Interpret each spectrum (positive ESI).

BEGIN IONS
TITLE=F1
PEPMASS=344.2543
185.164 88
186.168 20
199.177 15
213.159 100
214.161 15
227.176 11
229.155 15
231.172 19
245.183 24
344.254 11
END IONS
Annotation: Tentatively Ile-Val-Leu, CCC(C)C(N)C(=O)NC(C(=O)NC(CC(C)C)C(=O)O)C(C)C or a related isomer (C17H33N3O4, [M+H]+). Class: Polypeptides. Estimated probability 0.50. It comes off at 3.6 min.
Peak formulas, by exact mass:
  185.164 C10H21N2O+ (loss of C7H13NO3)
  213.159 C11H21N2O2+ (loss of C6H13NO2)
  227.176 C12H23N2O2+ (loss of C5H11NO2)
  229.155 C11H21N2O3+ (loss of C6H13NO)
  231.172 C14H21N3+•
  344.254 precursor

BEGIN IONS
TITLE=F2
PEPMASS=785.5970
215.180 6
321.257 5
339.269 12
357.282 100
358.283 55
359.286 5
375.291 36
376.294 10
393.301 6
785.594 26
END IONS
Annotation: Ion formula C48H81O8+; adduct and structure open. It comes off at 6.0 min.

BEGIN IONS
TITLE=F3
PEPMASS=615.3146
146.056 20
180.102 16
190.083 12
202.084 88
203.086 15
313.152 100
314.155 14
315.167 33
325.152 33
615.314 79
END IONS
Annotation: Tentatively Urobilinogen, CCC1=C(C)C(Cc2[nH]c(Cc3[nH]c(CC4NC(=O)C(C)=C4CC)c(C)c3CCC(=O)O)c(CCC(=O)O)c2C)NC1=O (C33H44N4O6, [M+Na]+). Class: Tetrapyrroles and derivatives. Estimated probability 0.56. It comes off at 5.3 min.
Peak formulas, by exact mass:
  146.056 C4H8N3O3+
  180.102 C10H14NO2+
  202.084 C10H13NNaO2+
  615.314 precursor
Structure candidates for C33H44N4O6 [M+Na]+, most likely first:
  Urobilinogen, CCC1=C(C)C(Cc2[nH]c(Cc3[nH]c(CC4NC(=O)C(C)=C4CC)c(C)c3CCC(=O)O)c(CCC(=O)O)c2C)NC1=O: 56%
  CCC1=C(C)C(Cc2[nH]c(Cc3[nH]c(CC4NC(=O)C(CC)=C4C)c(C)c3CCC(=O)O)c(CCC(=O)O)c2C)NC1=O: 16%
  not listed: 28%

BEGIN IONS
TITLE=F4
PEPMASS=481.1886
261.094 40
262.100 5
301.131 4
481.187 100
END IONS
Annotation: Likely formula C18H34O13 ([M+Na]+, ion C18H34NaO13+). A better scan would help confirm this. Estimated probability 0.87. It comes off at 1.0 min.
Peak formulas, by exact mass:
  261.094 C9H18NaO7+
  481.187 precursor

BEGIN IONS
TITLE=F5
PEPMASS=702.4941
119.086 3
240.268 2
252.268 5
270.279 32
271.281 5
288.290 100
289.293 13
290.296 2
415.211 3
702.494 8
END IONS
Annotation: Ranked ion formulas (unconfirmed): C41H68NO8+, score 0.73. If right, neutral C41H67NO8, [M+H]+. Assuming C41H68NO8+: peaks explained: 288.290 C17H38NO2+, 270.279 C17H36NO+, 252.268 C17H34N+. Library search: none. It comes off at 5.8 min.

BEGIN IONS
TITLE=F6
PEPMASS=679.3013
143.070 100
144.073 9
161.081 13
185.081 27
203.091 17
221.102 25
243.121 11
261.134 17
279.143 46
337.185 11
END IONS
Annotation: No confident formula. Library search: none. It comes off at 2.9 min.

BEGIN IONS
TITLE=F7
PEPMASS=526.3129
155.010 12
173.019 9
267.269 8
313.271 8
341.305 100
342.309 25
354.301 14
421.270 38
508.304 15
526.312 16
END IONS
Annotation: Likely the lipid LPS 18:0 (C24H48NO9P, [M+H]+). Estimated probability 0.75. It comes off at 7.7 min.
Peak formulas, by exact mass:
  155.010 C3H8O5P+
  267.269 C18H35O+
  341.305 C21H41O3+ (loss of C3H8NO6P)
  354.301 C21H40NO3+ (loss of C3H9O6P)
  421.270 C21H42O6P+ (loss of C3H7NO3)
  508.304 C24H47NO8P+ (loss of H2O)
  526.312 precursor

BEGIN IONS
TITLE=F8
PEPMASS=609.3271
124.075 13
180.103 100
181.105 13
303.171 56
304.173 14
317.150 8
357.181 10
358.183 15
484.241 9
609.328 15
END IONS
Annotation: Likely formula C33H44N4O7 ([M+H]+, ion C33H45N4O7+). Class: Tetrapyrroles and derivatives. Estimated probability 0.84. It comes off at 4.6 min.
Peak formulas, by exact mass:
  124.075 C5H8N4+•
  180.103 C10H14NO2+
  303.171 C17H23N2O3+
  317.150 C17H21N2O4+
  357.181 C20H25N2O4+
  358.183 C15H26N4O6+•
  484.241 C26H34N3O6+ (loss of C7H11NO)
  609.328 precursor
Structure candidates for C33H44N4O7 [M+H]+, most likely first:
  CCC1=C(C)C(Cc2[nH]c(Cc3[nH]c(CC4NC(=O)C(C)=C4CCO)c(C)c3CCC(=O)O)c(CCC(=O)O)c2C)NC1=O: 30%
  CC=C1C(=O)NC(Cc2[nH]c(Cc3[nH]c(=CC4NC(=O)C(C)C4CC)c(=CO)c3CCC(=O)O)c(CCC(=O)O)c2C)C1C: 4%
  CCC1C(=O)NC(Cc2[nH]c(Cc3[nH]c(C=C4NC(=O)C(C)C4CC)c(C)c3CCC(=O)O)c(CCC(=O)O)c2C)C1=CO: 4%
  not listed: 62%

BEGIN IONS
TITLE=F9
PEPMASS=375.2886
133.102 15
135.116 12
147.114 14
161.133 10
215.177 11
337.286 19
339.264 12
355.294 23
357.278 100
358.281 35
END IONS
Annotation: Ion formula C24H39O3+; adduct and structure open. It comes off at 5.3 min.

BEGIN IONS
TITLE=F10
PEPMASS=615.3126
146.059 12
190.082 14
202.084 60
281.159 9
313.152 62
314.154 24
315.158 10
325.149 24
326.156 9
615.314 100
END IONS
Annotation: Tentatively Urobilinogen, CCC1=C(C)C(Cc2[nH]c(Cc3[nH]c(CC4NC(=O)C(C)=C4CC)c(C)c3CCC(=O)O)c(CCC(=O)O)c2C)NC1=O (C33H44N4O6, [M+Na]+). Class: Tetrapyrroles and derivatives. Estimated probability 0.54. It comes off at 5.3 min.
Peak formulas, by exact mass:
  146.059 C7H6N4+•
  190.082 C6H12N3O4+
  202.084 C10H13NNaO2+
  615.314 precursor
Structure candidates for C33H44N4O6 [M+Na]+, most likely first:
  Urobilinogen, CCC1=C(C)C(Cc2[nH]c(Cc3[nH]c(CC4NC(=O)C(C)=C4CC)c(C)c3CCC(=O)O)c(CCC(=O)O)c2C)NC1=O: 54%
  CCC1=C(C)C(Cc2[nH]c(Cc3[nH]c(CC4NC(=O)C(CC)=C4C)c(C)c3CCC(=O)O)c(CCC(=O)O)c2C)NC1=O: 16%
  not listed: 30%

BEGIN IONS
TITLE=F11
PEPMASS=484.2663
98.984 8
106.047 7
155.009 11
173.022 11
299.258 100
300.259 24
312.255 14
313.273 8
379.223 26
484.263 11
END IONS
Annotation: Tentatively the lipid LPS 15:0 (C21H42NO9P, [M+H]+). Estimated probability 0.53. It comes off at 5.9 min.
Peak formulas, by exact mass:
  98.984 H4O4P+
  173.022 C3H10O6P+
  299.258 C18H35O3+ (loss of C3H8NO6P)
  312.255 C18H34NO3+ (loss of C3H9O6P)
  313.273 C19H37O3+ (loss of C2H6NO6P)
  379.223 C18H36O6P+ (loss of C3H7NO3)
  484.263 precursor

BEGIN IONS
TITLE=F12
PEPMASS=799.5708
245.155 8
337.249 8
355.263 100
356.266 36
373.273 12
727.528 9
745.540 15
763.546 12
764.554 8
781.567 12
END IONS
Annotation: Tentatively CC(CCC(=O)OC1CCC2(C)C(C1)CC(O)C1C2CC(O)C2(C)C(C(C)CCC(=O)O)CCC12)C1CCC2C3C(O)CC4CC(O)CCC4(C)C3CC(O)C12C or a related isomer (C48H78O9, [M+H]+). Estimated probability 0.52. It comes off at 7.5 min.
Peak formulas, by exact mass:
  355.263 C24H35O2+
  373.273 C24H37O3+
  727.528 C48H71O5+ (loss of H8O4)
  745.540 C48H73O6+ (loss of 3 H2O)
Structure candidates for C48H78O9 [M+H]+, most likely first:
  CC(CCC(=O)OC1CCC2(C)C(C1)CC(O)C1C2CC(O)C2(C)C(C(C)CCC(=O)O)CCC12)C1CCC2C3C(O)CC4CC(O)CCC4(C)C3CC(O)C12C: 30%
  CC(CCC(=O)OC(=O)CCC(C)C1CCC2C3C(O)CC4CC(O)CCC4(C)C3CC(O)C12C)C1CCC2C3C(O)CC4CC(O)CCC4(C)C3CC(O)C12C: 7%
  not listed: 63%

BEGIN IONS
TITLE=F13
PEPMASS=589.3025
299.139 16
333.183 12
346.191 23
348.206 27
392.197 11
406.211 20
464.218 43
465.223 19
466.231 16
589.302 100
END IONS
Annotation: Likely formula C33H40N4O6 ([M+H]+, ion C33H41N4O6+). Class: Tetrapyrroles and derivatives. Estimated probability 0.85. It comes off at 4.7 min.
Peak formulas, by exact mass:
  299.139 C17H19N2O3+
  346.191 C22H24N3O+
  348.206 C22H26N3O+
  392.197 C23H26N3O3+ (loss of C10H15NO3)
  406.211 C24H28N3O3+ (loss of C9H13NO3)
  464.218 C26H30N3O5+ (loss of C7H11NO)
  466.231 C26H32N3O5+ (loss of C7H9NO)
  589.302 precursor
Structure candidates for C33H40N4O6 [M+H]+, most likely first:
  CC=C1C(=CC2=NC(=Cc3[nH]c(CC4NC(=O)C(CC)=C4C)c(C)c3CCC(=O)O)C(CCC(=O)O)=C2C)NC(=O)C1C (in silico): 13%
  not listed: 87%

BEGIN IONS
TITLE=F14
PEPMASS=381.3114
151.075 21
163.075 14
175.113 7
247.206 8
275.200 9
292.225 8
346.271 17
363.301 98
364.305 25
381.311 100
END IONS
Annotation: Tentative composition C22H41N2O3+. A better scan would help confirm this. Estimated probability 0.80. It comes off at 5.1 min.
Peak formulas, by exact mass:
  151.075 C9H11O2+
  163.075 C10H11O2+
  175.113 C12H15O+
  247.206 C17H27O+ (loss of C5H14N2O2)
  363.301 C22H39N2O2+ (loss of H2O)
  381.311 precursor

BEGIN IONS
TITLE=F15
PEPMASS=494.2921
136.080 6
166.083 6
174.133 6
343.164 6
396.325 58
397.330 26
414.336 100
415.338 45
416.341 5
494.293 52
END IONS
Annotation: Likely formula C27H43NO5S ([M+H]+, ion C27H44NO5S+). Estimated probability 0.81. It comes off at 4.4 min.
Peak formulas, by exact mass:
  136.080 C5H14NOS+
  396.325 C27H42NO+ (loss of H2O4S)
  414.336 C27H44NO2+ (loss of SO3)
  494.293 precursor

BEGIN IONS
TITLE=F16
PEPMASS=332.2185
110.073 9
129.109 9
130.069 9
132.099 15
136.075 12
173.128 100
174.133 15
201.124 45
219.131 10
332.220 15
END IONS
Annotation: Likely formula C15H29N3O5 ([M+H]+, ion C15H30N3O5+). Class: Carboxylic acids and derivatives. A better scan would help confirm this. Estimated probability 0.93. It comes off at 3.5 min.
Peak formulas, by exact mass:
  136.075 C8H10NO+ (loss of C7H20N2O4)
  173.128 C8H17N2O2+ (loss of C7H13NO3)
  201.124 C9H17N2O3+ (loss of C6H13NO2)
  332.220 precursor

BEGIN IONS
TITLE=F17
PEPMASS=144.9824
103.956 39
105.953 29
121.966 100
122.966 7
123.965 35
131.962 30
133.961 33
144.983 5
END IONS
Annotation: Likely inorganic or metal-containing ion. Estimated probability 0.80. It comes off at 7.9 min.

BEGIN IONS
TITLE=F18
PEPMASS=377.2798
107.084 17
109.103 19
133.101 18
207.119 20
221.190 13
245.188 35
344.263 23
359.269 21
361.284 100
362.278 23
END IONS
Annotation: Tentative composition C22H37N2O3+. It comes off at 4.8 min.

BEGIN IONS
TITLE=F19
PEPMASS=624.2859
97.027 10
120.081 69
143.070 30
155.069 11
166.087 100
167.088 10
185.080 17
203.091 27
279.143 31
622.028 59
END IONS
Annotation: By mass alone: 143.070 C7H11O3+, 120.081 C8H10N+. Possible markers: 120.081 (phenylalanine immonium). No confident formula. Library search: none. It comes off at 0.6 min.

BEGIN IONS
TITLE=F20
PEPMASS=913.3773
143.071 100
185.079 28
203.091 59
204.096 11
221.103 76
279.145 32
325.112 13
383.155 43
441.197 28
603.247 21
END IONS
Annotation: By mass alone: 143.071 C7H11O3+. No confident formula. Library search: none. It comes off at 3.1 min.

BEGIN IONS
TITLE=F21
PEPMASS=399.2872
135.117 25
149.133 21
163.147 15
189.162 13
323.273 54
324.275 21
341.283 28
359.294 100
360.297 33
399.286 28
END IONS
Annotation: Likely Lithocholic acid, CC(CCC(=O)O)C1CCC2C3CCC4CC(O)CCC4(C)C3CCC12C or a close isomer (C24H40O3, [M+Na]+). Class: Steroids and steroid derivatives. Estimated probability 0.88. It comes off at 7.7 min.
Peak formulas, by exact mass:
  135.117 C10H15+
  149.133 C11H17+
  163.147 C12H19+
  323.273 C24H35+ (loss of H5NaO3)
  359.294 C24H39O2+ (loss of HNaO)
  399.286 precursor
Structure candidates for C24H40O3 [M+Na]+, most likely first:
  Lithocholic acid, CC(CCC(=O)O)C1CCC2C3CCC4CC(O)CCC4(C)C3CCC12C: 49%
  CC(CCC(=O)O)C1CCC2C3CCC4CCCCC4(C)C3C(O)CC12C: 10%
  7alpha-Hydroxy-5beta-cholan-24-oic Acid, CC(CCC(=O)O)C1CCC2C3C(O)CC4CCCCC4(C)C3CCC12C: 9%
  CC(CCC(=O)O)C1CCC2C3CC(O)C4CCCCC4(C)C3CCC12C: 4%
  CC(CCC(=O)O)C1CCC2C3CCC4CC(O)CCC4C3CCCC12C: 4%
  not listed: 24%

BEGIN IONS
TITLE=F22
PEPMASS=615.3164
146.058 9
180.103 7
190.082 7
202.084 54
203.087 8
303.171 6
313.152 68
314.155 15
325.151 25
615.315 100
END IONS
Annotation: [M+Na]+ of C33H44N4O6, probably Urobilinogen, CCC1=C(C)C(Cc2[nH]c(Cc3[nH]c(CC4NC(=O)C(C)=C4CC)c(C)c3CCC(=O)O)c(CCC(=O)O)c2C)NC1=O. Class: Tetrapyrroles and derivatives. Estimated probability 0.71. It comes off at 5.4 min.
Peak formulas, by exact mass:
  146.058 C7H9NNaO+
  190.082 C6H12N3O4+
  202.084 C10H13NNaO2+
  615.315 precursor
Structure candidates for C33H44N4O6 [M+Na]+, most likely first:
  Urobilinogen, CCC1=C(C)C(Cc2[nH]c(Cc3[nH]c(CC4NC(=O)C(C)=C4CC)c(C)c3CCC(=O)O)c(CCC(=O)O)c2C)NC1=O: 71%
  CCC1=C(C)C(Cc2[nH]c(Cc3[nH]c(CC4NC(=O)C(CC)=C4C)c(C)c3CCC(=O)O)c(CCC(=O)O)c2C)NC1=O: 8%
  not listed: 21%

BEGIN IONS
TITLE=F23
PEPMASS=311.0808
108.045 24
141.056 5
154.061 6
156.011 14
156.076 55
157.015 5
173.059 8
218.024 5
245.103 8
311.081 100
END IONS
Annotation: [M+H]+ of C12H14N4O4S, probably Sulfadimethoxine, COc1cc(NS(=O)(=O)c2ccc(N)cc2)nc(OC)n1. Class: Benzene and substituted derivatives. Estimated probability 0.76. It comes off at 4.2 min.
Peak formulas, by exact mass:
  108.045 C6H6NO+
  154.061 C6H8N3O2+ (loss of C6H7NO2S)
  156.011 C6H6NO2S+ (loss of C6H9N3O2)
  156.076 C6H10N3O2+ (loss of C6H5NO2S)
  245.103 C12H13N4O2+ (loss of H2O2S)
  311.081 precursor
Structure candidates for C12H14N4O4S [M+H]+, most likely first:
  Sulfadimethoxine, COc1cc(NS(=O)(=O)c2ccc(N)cc2)nc(OC)n1: 76%
  sulphamoprine, COc1cc(OC)nc(NS(=O)(=O)c2ccc(N)cc2)n1: 9%
  Sulfadoxine, COc1ncnc(NS(=O)(=O)c2ccc(N)cc2)c1OC: 5%
  not listed: 10%

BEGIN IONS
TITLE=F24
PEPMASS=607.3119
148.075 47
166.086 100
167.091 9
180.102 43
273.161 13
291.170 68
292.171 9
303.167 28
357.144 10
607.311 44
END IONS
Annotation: Tentative composition C33H43N4O7+. Class: Tetrapyrroles and derivatives. Estimated probability 0.88. It comes off at 4.8 min.
Peak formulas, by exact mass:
  148.075 C9H10NO+
  166.086 C9H12NO2+
  180.102 C10H14NO2+
  273.161 C16H21N2O2+
  291.170 C16H23N2O3+
  357.144 C19H21N2O5+
  607.311 precursor

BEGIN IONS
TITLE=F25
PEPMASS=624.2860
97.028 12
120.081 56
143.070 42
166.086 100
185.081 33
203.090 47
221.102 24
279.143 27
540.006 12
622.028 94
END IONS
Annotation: By mass alone: 143.070 C7H11O3+, 120.081 C8H10N+. Possible markers: 120.081 (phenylalanine immonium). No confident formula. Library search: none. It comes off at 0.6 min.

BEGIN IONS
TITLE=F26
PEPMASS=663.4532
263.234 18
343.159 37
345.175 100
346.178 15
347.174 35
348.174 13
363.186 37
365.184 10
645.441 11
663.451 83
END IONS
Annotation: Mass differences fit H2O to 645.441. No confident formula. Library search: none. It comes off at 8.1 min.

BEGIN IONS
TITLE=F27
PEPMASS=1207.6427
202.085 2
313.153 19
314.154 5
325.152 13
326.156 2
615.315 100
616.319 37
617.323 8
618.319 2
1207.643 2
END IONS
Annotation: Ion formula C66H88N8NaO12+; adduct and structure open. Some main peaks are unassigned, so the spectrum may be mixed. It comes off at 5.4 min.

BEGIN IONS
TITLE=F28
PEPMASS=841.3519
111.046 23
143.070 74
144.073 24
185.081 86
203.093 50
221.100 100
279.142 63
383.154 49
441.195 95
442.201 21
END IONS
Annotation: Likely formula C33H60O24 ([M+H]+, ion C33H61O24+). A better scan would help confirm this. Estimated probability 0.72. It comes off at 2.9 min.
Peak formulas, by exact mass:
  143.070 C7H11O3+
  185.081 C9H13O4+
  279.142 C12H23O7+
  383.154 C15H27O11+
  441.195 C18H33O12+

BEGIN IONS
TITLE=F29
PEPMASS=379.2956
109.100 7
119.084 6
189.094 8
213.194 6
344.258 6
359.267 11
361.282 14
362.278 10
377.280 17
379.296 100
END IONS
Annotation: Tentative composition C22H39N2O3+. It comes off at 4.8 min.

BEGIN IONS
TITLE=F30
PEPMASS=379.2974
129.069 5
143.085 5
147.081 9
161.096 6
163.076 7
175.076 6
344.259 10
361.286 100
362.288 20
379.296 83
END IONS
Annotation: Likely formula C22H38N2O3 ([M+H]+, ion C22H39N2O3+). Estimated probability 0.80. It comes off at 4.9 min.
Peak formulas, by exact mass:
  129.069 C10H9+
  143.085 C11H11+
  147.081 C10H11O+
  161.096 C11H13O+
  163.076 C10H11O2+
  175.076 C11H11O2+
  344.259 C22H34NO2+ (loss of H2O + NH3)
  361.286 C22H37N2O2+ (loss of H2O)
  379.296 precursor

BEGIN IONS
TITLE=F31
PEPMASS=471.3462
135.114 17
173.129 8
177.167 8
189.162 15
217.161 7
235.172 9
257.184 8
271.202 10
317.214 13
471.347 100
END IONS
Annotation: Ion formula C30H47O4+; adduct and structure open. It comes off at 7.6 min.

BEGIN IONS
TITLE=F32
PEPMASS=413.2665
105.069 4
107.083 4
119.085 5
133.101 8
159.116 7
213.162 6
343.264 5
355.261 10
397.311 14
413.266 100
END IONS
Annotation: Likely formula C24H38O4 ([M+Na]+, ion C24H38NaO4+). It comes off at 6.1 min.

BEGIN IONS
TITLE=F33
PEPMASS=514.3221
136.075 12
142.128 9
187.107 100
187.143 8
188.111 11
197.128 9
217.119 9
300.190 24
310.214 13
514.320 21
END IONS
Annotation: Likely formula C24H43N5O7 ([M+H]+, ion C24H44N5O7+). A better scan would help confirm this. Estimated probability 0.74. It comes off at 3.6 min.
Peak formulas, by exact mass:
  136.075 C8H10NO+
  187.107 C8H15N2O3+
  187.143 C9H19N2O2+
  197.128 C10H17N2O2+
  217.119 C9H17N2O4+
  300.190 C14H26N3O4+
  514.320 precursor

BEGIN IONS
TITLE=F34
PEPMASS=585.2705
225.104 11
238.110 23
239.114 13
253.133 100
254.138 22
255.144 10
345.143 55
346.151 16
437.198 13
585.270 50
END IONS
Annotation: Likely formula C33H36N4O6 ([M+H]+, ion C33H37N4O6+). Class: Tetrapyrroles and derivatives. Estimated probability 0.90. It comes off at 5.8 min.
Peak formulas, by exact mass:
  238.110 C15H14N2O+•
  239.114 C10H15N4O3+
  253.133 C16H17N2O+
  345.143 C18H21N2O5+
  346.151 C18H22N2O5+•
  585.270 precursor
Structure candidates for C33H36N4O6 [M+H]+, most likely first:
  C=CC1=C(C)C(=Cc2[nH]c(Cc3[nH]c(C=C4NC(=O)C(C)=C4CCC(=O)O)c(CCC(=O)O)c3C)c(C)c2C=C)NC1=O: 14%
  C=CC1=C(C)C(=O)NC1=Cc1[nH]c(Cc2[nH]c(C=C3NC(=O)C(C)=C3CCC(=O)O)c(CCC(=O)O)c2C)c(C=C)c1C: 7%
  C=C=c1c(C)c(O)[nH]c1=Cc1[nH]c(Cc2[nH]c(C=c3[nH]c(O)c(C)c3=CCC(=O)O)c(CCC(=O)O)c2C)c(C)c1C=C: 4%
  not listed: 75%

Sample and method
Organism or sample type: Homo sapiens
Instrument: maXis
Study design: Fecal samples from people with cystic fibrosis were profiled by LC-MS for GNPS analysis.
Clinical group: cystic fibrosis
Material: feces
Data set: CF Fecal study
Tags: cystic fibrosis, fecal
